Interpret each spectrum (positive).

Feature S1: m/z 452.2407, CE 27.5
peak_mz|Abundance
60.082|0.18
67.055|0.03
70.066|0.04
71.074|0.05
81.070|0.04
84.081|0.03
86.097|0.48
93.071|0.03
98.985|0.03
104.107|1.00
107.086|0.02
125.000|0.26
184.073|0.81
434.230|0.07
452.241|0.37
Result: Likely formula C20H38NO8P ([M+H]+, ion C20H39NO8P+). Likely class: Glycerophospholipids.
Peak formulas, by exact mass: 60.082 C3H10N+ | 81.070 C6H9+ | 86.097 C5H12N+ | 104.107 C5H14NO+ | 125.000 C2H6O4P+ | 184.073 C5H15NO4P+ | 452.241 C20H39NO8P+ precursor

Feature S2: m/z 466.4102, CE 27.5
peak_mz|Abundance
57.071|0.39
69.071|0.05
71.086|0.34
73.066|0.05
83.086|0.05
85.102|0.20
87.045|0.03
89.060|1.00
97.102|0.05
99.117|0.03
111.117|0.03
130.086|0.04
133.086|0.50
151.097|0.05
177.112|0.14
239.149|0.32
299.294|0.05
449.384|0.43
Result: Tentatively CCCCCCCCCCCCCCCOCCOCCOCCOCCOCCO or a related isomer (C25H52O6, [M+NH4]+). Likely class: Organooxygen compounds.
Ranked candidates for C25H52O6 [M+NH4]+: CCCCCCCCCCCCCCCOCCOCCOCCOCCOCCO (0.56) | something else (0.44)
Peak formulas, by exact mass: 57.071 C4H9+ | 69.071 C5H9+ | 71.086 C5H11+ | 73.066 C4H9O+ | 83.086 C6H11+ | 85.102 C6H13+ | 97.102 C7H13+ | 151.097 C6H15O4+ | 239.149 C10H23O6+ | 449.384 C25H53O6+

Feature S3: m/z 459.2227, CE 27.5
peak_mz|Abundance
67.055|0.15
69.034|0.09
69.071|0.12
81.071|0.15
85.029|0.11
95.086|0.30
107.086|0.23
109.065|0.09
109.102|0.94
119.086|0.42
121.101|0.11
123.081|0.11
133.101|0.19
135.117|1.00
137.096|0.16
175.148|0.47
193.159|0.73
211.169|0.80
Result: Tentatively CC1=CC(=O)CC(C)(C)C1CCC(C)OC1OC(COC(=O)CC(=O)O)C(O)C(O)C1O or a related isomer (C22H34O10, [M+H]+). Likely class: Fatty Acyls.
Ranked candidates for C22H34O10 [M+H]+: CC1=CC(=O)CC(C)(C)C1CCC(C)OC1OC(COC(=O)CC(=O)O)C(O)C(O)C1O (0.69) | something else (0.31)
Peak formulas, by exact mass: 67.055 C5H7+ | 69.034 C4H5O+ | 69.071 C5H9+ | 81.071 C6H9+ | 85.029 C4H5O2+ | 95.086 C7H11+ | 107.086 C8H11+ | 109.065 C7H9O+ | 109.102 C8H13+ | 119.086 C9H11+ | 121.101 C9H13+ | 123.081 C8H11O+ | 133.101 C10H13+ | 135.117 C10H15+ | 137.096 C9H13O+ | 175.148 C13H19+ | 193.159 C13H21O+ | 211.169 C13H23O2+

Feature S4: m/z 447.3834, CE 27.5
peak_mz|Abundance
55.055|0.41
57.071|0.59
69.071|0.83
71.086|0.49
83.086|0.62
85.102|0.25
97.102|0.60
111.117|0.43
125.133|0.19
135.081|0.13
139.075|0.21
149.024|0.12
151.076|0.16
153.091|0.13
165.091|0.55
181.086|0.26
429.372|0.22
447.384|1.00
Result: Likely formula C29H50O3 ([M+H]+, ion C29H51O3+).
Ranked candidates for C29H50O3 [M+H]+: Tocopherylquinone, CC1=C(C)C(=O)C(CCC(C)(O)CCCC(C)CCCC(C)CCCC(C)C)=C(C)C1=O (0.30) | Cc1c(O)c(C)c2c(c1CO)OC(C)(CCCC(C)CCCC(C)CCCC(C)C)CC2 (0.16) | CC1=C(C)C2(O)OC(C)(CCCC(C)CCCC(C)CCCC(C)C)CCC2=C(C)C1=O (0.10) | CC1=C(C)C2=C(CCC(C)(CCCC(C)CCCC(C)CCCC(C)C)O2)C(C)(O)C1=O (0.07) | Cc1c(C)c2c(c(C)c1OO)CCC(C)(CCCC(C)CCCC(C)CCCC(C)C)O2 (0.06) | something else (0.31)
Peak formulas, by exact mass: 55.055 C4H7+ | 57.071 C4H9+ | 69.071 C5H9+ | 71.086 C5H11+ | 83.086 C6H11+ | 85.102 C6H13+ | 97.102 C7H13+ | 111.117 C8H15+ | 125.133 C9H17+ | 135.081 C9H11O+ | 139.075 C8H11O2+ | 151.076 C9H11O2+ | 153.091 C9H13O2+ | 165.091 C10H13O2+ | 181.086 C10H13O3+ | 429.372 C29H49O2+ | 447.384 C29H51O3+ precursor

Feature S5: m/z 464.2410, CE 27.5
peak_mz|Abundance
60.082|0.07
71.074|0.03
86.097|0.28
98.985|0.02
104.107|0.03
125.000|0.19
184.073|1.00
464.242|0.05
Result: Formula candidates: C21H39NO8P+ (score 0.83, explains 81%); C26H35NNaO5+ (score 0.13, explains 81%). Top candidate: [M+H]+ of C21H38NO8P. If C21H39NO8P+: fragments: 184.073 C5H15NO4P+, 125.000 C2H6O4P+, 86.097 C5H12N+, 60.082 C3H10N+. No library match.

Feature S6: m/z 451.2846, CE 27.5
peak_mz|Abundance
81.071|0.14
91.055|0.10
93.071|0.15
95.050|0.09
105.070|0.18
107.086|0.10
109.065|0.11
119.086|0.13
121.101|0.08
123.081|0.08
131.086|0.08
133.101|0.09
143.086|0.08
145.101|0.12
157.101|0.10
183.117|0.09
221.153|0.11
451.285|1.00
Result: Ion formula probably C29H39O4+.
Peak formulas, by exact mass: 81.071 C6H9+ | 91.055 C7H7+ | 93.071 C7H9+ | 95.050 C6H7O+ | 105.070 C8H9+ | 107.086 C8H11+ | 109.065 C7H9O+ | 119.086 C9H11+ | 121.101 C9H13+ | 123.081 C8H11O+ | 131.086 C10H11+ | 133.101 C10H13+ | 143.086 C11H11+ | 145.101 C11H13+ | 157.101 C12H13+ | 183.117 C14H15+ | 221.153 C14H21O2+ | 451.285 C29H39O4+ precursor

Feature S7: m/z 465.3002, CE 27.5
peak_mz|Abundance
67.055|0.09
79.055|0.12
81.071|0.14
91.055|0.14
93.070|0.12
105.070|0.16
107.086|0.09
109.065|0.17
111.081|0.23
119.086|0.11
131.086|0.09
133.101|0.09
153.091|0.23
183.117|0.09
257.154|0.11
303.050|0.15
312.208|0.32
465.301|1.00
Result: Ion formula probably C30H41O4+.
Peak formulas, by exact mass: 67.055 C5H7+ | 79.055 C6H7+ | 81.071 C6H9+ | 91.055 C7H7+ | 93.070 C7H9+ | 105.070 C8H9+ | 107.086 C8H11+ | 109.065 C7H9O+ | 111.081 C7H11O+ | 119.086 C9H11+ | 131.086 C10H11+ | 133.101 C10H13+ | 153.091 C9H13O2+ | 183.117 C14H15+ | 257.154 C17H21O2+ | 312.208 C21H28O2+• | 465.301 C30H41O4+ precursor

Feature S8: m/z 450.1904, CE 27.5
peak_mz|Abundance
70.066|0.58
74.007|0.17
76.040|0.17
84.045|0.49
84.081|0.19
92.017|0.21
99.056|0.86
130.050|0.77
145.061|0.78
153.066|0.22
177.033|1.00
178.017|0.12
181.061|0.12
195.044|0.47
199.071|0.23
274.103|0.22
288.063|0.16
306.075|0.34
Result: Likely formula C18H31N3O8S ([M+H]+, ion C18H32N3O8S+). Likely class: Carboxylic acids and derivatives.
Peak formulas, by exact mass: 70.066 C4H8N+ | 74.007 C2H4NS+ | 76.040 C2H6NO2+ | 84.045 C4H6NO+ | 84.081 C5H10N+ | 92.017 C2H6NOS+ | 99.056 C4H7N2O+ | 130.050 C5H8NO3+ | 145.061 C5H9N2O3+ | 153.066 C7H9N2O2+ | 178.017 C5H8NO4S+ | 181.061 C8H9N2O3+ | 199.071 C8H11N2O4+ | 274.103 C10H16N3O6+ | 306.075 C10H16N3O6S+

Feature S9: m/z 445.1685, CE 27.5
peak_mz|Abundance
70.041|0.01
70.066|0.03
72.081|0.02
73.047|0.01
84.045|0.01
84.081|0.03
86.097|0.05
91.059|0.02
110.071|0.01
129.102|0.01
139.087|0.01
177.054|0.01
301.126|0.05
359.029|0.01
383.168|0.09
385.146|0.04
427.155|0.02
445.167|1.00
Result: Low-mass fragments fit 139.087 C7H11N2O+, 129.102 C6H13N2O+, 110.071 C5H8N3+, 86.097 C5H12N+, 84.081 C5H10N+, 84.045 C4H6NO+, 72.081 C4H10N+. No confident formula. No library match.

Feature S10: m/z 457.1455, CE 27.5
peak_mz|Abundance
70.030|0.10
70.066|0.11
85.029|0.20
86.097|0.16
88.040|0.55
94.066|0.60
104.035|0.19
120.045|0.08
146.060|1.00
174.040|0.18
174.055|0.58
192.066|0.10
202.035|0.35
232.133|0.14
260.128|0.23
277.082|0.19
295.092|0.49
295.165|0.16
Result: Precursor loses C6H10O5 to 295.092, C6H12O6 to 277.082. Formula candidates: C19H25N2O11+ (score 0.83, explains 84%). Top candidate: [M+H]+ of C19H24N2O11. If C19H25N2O11+: fragments: 295.092 C13H15N2O6+, 277.082 C13H13N2O5+, 260.128 C15H18NO3+, 232.133 C14H18NO2+, 202.035 C7H8NO6+, 192.066 C10H10NO3+, 174.055 C10H8NO2+, 174.040 C6H8NO5+, 146.060 C9H8NO+, 120.045 C7H6NO+, 104.035 C3H6NO3+, 94.066 C6H8N+, 88.040 C3H6NO2+, 86.097 C5H12N+, 85.029 C4H5O2+, 70.066 C4H8N+, 70.030 C3H4NO+. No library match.

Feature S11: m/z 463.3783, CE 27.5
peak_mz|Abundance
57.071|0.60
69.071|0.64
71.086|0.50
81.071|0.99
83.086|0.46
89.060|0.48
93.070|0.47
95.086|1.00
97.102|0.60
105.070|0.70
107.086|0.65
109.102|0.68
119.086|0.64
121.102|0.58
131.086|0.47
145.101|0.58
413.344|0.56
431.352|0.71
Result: Likely formula C29H50O4 ([M+H]+, ion C29H51O4+).
Peak formulas, by exact mass: 57.071 C4H9+ | 69.071 C5H9+ | 71.086 C5H11+ | 81.071 C6H9+ | 83.086 C6H11+ | 93.070 C7H9+ | 95.086 C7H11+ | 97.102 C7H13+ | 105.070 C8H9+ | 107.086 C8H11+ | 109.102 C8H13+ | 119.086 C9H11+ | 121.102 C9H13+ | 131.086 C10H11+ | 145.101 C11H13+ | 431.352 C28H47O3+

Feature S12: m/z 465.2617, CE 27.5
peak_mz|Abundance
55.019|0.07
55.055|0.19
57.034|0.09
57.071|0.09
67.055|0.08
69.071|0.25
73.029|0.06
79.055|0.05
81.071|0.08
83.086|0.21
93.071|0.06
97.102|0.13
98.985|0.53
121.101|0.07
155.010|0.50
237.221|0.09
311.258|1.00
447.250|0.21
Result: Probably LPG 16:1, C22H43O9P, as [M+H-H2O]+.
Peak formulas, by exact mass: 55.019 C3H3O+ | 55.055 C4H7+ | 57.034 C3H5O+ | 57.071 C4H9+ | 67.055 C5H7+ | 69.071 C5H9+ | 73.029 C3H5O2+ | 79.055 C6H7+ | 81.071 C6H9+ | 83.086 C6H11+ | 93.071 C7H9+ | 97.102 C7H13+ | 98.985 H4O4P+ | 121.101 C9H13+ | 155.010 C3H8O5P+ | 237.221 C16H29O+ | 311.258 C19H35O3+

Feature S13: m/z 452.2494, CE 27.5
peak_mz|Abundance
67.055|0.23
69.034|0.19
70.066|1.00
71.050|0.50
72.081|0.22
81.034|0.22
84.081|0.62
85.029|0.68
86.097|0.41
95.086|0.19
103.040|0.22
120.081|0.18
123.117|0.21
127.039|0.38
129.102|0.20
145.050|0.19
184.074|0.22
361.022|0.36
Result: Low-mass fragments fit 145.050 C6H9O4+, 129.102 C6H13N2O+, 127.039 C6H7O3+, 123.117 C9H15+, 120.081 C8H10N+, 103.040 C4H7O3+, 95.086 C7H11+, 86.097 C5H12N+, 85.029 C4H5O2+, 84.081 C5H10N+, 81.034 C5H5O+, 72.081 C4H10N+. No confident formula. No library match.

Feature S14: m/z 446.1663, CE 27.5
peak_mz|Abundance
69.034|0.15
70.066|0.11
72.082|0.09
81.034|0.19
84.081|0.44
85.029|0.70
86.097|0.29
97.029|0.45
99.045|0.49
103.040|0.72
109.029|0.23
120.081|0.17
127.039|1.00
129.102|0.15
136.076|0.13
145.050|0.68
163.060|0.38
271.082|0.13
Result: Ion formula probably C19H28NO11+.
Peak formulas, by exact mass: 69.034 C4H5O+ | 81.034 C5H5O+ | 85.029 C4H5O2+ | 97.029 C5H5O2+ | 99.045 C5H7O2+ | 103.040 C4H7O3+ | 109.029 C6H5O2+ | 127.039 C6H7O3+ | 145.050 C6H9O4+ | 163.060 C6H11O5+ | 271.082 C12H15O7+

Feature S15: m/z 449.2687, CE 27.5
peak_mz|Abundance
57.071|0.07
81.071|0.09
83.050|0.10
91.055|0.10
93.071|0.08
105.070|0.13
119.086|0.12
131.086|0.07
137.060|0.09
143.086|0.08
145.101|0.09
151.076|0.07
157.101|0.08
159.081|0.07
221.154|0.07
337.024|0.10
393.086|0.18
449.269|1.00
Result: Ion formula probably C29H37O4+.
Ranked candidates for C29H36O4 [M+H]+: Algestone acetophenide, CC(=O)C12OC(C)(c3ccccc3)OC1CC1C3CCC4=CC(=O)CCC4(C)C3CCC12C (0.30) | something else (0.70)
Peak formulas, by exact mass: 57.071 C4H9+ | 81.071 C6H9+ | 83.050 C5H7O+ | 91.055 C7H7+ | 93.071 C7H9+ | 105.070 C8H9+ | 119.086 C9H11+ | 131.086 C10H11+ | 137.060 C8H9O2+ | 143.086 C11H11+ | 145.101 C11H13+ | 151.076 C9H11O2+ | 157.101 C12H13+ | 159.081 C11H11O+ | 221.154 C14H21O2+ | 449.269 C29H37O4+ precursor

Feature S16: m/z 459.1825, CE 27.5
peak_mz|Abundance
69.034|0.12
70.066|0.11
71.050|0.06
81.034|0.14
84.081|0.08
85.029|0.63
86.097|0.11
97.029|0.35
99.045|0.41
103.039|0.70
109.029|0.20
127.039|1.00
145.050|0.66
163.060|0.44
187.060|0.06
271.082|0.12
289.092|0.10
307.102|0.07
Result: Low-mass fragments fit 145.050 C6H9O4+, 127.039 C6H7O3+, 109.029 C6H5O2+, 103.039 C4H7O3+, 99.045 C5H7O2+, 97.029 C5H5O2+, 86.097 C5H12N+, 85.029 C4H5O2+, 84.081 C5H10N+. No confident formula. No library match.

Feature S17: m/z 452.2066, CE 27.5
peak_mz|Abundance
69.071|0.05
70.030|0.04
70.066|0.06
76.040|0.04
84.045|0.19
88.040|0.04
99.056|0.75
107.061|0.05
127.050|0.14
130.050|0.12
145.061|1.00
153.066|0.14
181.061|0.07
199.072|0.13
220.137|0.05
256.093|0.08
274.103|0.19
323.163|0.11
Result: Likely formula C18H33N3O8S ([M+H]+, ion C18H34N3O8S+). Likely class: Carboxylic acids and derivatives.
Ranked candidates for C18H33N3O8S [M+H]+: CCCCCCCCS(=O)(=O)CC(NC(=O)CCC(N)C(=O)O)C(=O)NCC(=O)O (in silico) (0.16) | something else (0.84)
Peak formulas, by exact mass: 69.071 C5H9+ | 70.066 C4H8N+ | 76.040 C2H6NO2+ | 84.045 C4H6NO+ | 99.056 C4H7N2O+ | 107.061 C6H7N2+ | 127.050 C5H7N2O2+ | 130.050 C5H8NO3+ | 145.061 C5H9N2O3+ | 153.066 C7H9N2O2+ | 181.061 C8H9N2O3+ | 199.072 C8H11N2O4+ | 220.137 C10H22NO2S+ | 256.093 C10H14N3O5+ | 274.103 C10H16N3O6+ | 323.163 C13H27N2O5S+

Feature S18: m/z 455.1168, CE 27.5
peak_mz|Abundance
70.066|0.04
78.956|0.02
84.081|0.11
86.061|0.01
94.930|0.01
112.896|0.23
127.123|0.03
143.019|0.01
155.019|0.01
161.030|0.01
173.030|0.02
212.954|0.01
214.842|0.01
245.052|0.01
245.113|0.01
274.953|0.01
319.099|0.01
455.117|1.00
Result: Low-mass fragments fit 127.123 C7H15N2+, 84.081 C5H10N+. No confident formula. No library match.

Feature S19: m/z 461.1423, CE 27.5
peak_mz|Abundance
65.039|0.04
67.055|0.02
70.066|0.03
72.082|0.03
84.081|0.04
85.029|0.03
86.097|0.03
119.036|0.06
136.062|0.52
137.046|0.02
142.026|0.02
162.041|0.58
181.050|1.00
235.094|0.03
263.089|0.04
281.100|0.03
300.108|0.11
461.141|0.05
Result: Ion formula probably C19H21N6O8+.
Ranked candidates for C19H20N6O8 [M+H]+: O=C(Nc1ncnc2c1ncn2C1OC(CO)C(O)C1O)OCCc1ccc([N+](=O)[O-])cc1 (0.38) | something else (0.62)
Peak formulas, by exact mass: 119.036 C5H3N4+ | 136.062 C5H6N5+ | 162.041 C6H4N5O+ | 181.050 C9H9O4+ | 300.108 C13H18NO7+ | 461.141 C19H21N6O8+ precursor

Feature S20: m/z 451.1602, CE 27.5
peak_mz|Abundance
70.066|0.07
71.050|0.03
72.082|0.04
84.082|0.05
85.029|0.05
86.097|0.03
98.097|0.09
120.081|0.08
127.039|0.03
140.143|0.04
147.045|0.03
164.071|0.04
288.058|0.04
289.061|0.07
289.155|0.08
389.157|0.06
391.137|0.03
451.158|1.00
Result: Low-mass fragments fit 140.143 C9H18N+, 127.039 C6H7O3+, 120.081 C8H10N+, 98.097 C6H12N+, 84.082 C5H10N+. No confident formula. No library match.

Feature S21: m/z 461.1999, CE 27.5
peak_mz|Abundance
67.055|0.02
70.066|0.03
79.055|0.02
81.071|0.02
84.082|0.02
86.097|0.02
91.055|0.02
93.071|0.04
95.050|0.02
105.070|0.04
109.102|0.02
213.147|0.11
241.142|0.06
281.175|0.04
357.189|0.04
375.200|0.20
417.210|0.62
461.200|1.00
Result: Ion formula probably C19H34NaO11+.
Peak formulas, by exact mass: 93.071 C7H9+ | 105.070 C8H9+ | 213.147 C10H22NaO3+ | 241.142 C11H22NaO4+ | 281.175 C16H25O4+ | 357.189 C16H30NaO7+ | 375.200 C16H32NaO8+ | 417.210 C18H34NaO9+ | 461.200 C19H34NaO11+ precursor

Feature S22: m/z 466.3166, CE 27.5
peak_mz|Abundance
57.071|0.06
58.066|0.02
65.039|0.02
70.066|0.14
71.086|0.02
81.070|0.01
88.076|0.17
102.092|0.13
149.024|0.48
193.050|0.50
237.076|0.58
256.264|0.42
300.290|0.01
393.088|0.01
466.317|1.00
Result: Formula candidates: C26H44NO6+ (score 0.85, explains 78%). If C26H44NO6+: main product ions: 256.264 C16H34NO+, 237.076 C12H13O5+, 193.050 C10H9O4+, 149.024 C8H5O3+, 102.092 C5H12NO+, 88.076 C4H10NO+, 70.066 C4H8N+, 57.071 C4H9+. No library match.

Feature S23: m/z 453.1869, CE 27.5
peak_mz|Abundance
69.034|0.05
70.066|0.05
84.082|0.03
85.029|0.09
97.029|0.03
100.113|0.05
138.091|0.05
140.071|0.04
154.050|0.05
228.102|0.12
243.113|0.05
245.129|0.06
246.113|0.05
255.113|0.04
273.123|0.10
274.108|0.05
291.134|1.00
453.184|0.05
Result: Ion formula probably C21H29N2O9+.
Peak formulas, by exact mass: 69.034 C4H5O+ | 70.066 C4H8N+ | 85.029 C4H5O2+ | 100.113 C6H14N+ | 138.091 C8H12NO+ | 154.050 C7H8NO3+ | 228.102 C14H14NO2+ | 243.113 C14H15N2O2+ | 245.129 C14H17N2O2+ | 246.113 C14H16NO3+ | 273.123 C15H17N2O3+ | 274.108 C15H16NO4+ | 291.134 C15H19N2O4+ | 453.184 C21H29N2O9+ precursor

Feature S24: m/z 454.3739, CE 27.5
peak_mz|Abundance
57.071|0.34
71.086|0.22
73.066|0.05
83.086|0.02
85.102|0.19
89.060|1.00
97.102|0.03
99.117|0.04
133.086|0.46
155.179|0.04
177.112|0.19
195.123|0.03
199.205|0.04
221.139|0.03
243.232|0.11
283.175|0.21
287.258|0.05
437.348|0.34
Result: Tentatively CCCCCCCCCCCOCCOCCOCCOCCOCCOCCO or a related isomer (C23H48O7, [M+NH4]+). Likely class: Organooxygen compounds.
Ranked candidates for C23H48O7 [M+NH4]+: CCCCCCCCCCCOCCOCCOCCOCCOCCOCCO (0.67) | something else (0.33)
Peak formulas, by exact mass: 57.071 C4H9+ | 71.086 C5H11+ | 73.066 C4H9O+ | 85.102 C6H13+ | 89.060 C4H9O2+ | 133.086 C6H13O3+ | 177.112 C8H17O4+ | 243.232 C15H31O2+ | 283.175 C12H27O7+ | 437.348 C23H49O7+

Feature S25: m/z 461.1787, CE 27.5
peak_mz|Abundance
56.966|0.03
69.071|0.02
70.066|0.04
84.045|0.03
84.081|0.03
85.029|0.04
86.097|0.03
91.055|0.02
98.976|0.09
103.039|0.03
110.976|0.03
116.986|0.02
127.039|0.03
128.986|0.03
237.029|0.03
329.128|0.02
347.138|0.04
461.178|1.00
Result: Low-mass fragments fit 127.039 C6H7O3+, 103.039 C4H7O3+, 91.055 C7H7+, 86.097 C5H12N+, 85.029 C4H5O2+, 84.081 C5H10N+, 84.045 C4H6NO+. No confident formula. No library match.

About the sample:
Study organism: Begonia cucullata
Acquired on: Q Exactive
Dataset: Reference metabolome of Begonia cucullata, several tissues, redundant spectra removed
